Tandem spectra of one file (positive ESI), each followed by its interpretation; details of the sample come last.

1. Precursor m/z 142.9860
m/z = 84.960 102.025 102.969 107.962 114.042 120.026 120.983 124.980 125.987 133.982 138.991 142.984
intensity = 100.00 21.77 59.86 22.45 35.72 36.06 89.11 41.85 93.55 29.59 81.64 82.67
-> Likely inorganic or metal-containing ion. tR 100 s.

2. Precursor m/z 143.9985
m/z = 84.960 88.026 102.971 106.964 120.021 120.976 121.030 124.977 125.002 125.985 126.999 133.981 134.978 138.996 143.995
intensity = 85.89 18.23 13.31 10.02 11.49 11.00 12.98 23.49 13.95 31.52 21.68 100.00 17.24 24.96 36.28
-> Likely inorganic or metal-containing ion. A better scan would help confirm this. tR 99 s.

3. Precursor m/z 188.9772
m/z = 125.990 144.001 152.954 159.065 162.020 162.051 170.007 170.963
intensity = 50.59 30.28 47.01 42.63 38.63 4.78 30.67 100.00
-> Likely inorganic or metal-containing ion. A better scan would help confirm this. tR 95 s.

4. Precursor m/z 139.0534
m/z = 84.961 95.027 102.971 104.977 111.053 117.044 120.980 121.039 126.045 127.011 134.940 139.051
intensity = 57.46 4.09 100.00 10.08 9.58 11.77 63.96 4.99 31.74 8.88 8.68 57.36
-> Likely inorganic or metal-containing ion. tR 96 s.

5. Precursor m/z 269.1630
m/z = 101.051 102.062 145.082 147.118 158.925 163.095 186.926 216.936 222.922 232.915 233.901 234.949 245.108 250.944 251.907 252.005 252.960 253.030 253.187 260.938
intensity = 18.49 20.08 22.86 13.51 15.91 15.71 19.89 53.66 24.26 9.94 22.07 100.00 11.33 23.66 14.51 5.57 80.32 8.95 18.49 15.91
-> Best ion formula, uncertain: C11H25O7+. A better scan would help confirm this. Some main peaks are unassigned, so the spectrum may be mixed. tR 96 s.

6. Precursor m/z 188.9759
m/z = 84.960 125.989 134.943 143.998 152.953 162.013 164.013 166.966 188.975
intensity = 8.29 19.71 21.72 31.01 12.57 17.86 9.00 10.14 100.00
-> Likely inorganic or metal-containing ion. A better scan would help confirm this. tR 97 s.

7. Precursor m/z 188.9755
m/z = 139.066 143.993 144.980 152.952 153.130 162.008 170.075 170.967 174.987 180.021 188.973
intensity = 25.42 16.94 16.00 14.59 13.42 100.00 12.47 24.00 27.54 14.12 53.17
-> Likely inorganic or metal-containing ion. A better scan would help confirm this. tR 99 s.

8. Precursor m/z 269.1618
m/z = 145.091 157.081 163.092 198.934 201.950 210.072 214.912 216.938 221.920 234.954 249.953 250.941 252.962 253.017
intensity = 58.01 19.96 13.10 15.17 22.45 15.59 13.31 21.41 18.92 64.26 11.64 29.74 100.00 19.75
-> Best ion formula, uncertain: C11H25O7+. A better scan would help confirm this. Some main peaks are unassigned, so the spectrum may be mixed. tR 97 s.

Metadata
Organism or sample type: Homo sapiens
Acquired on: maXis
Material: facial skin swab
Extract: ethanol-water 1:1
Clinical group: healthy
Method: C18 reverse phase, ESI positive, maXis
Dataset: Shiseido skin samples
Repository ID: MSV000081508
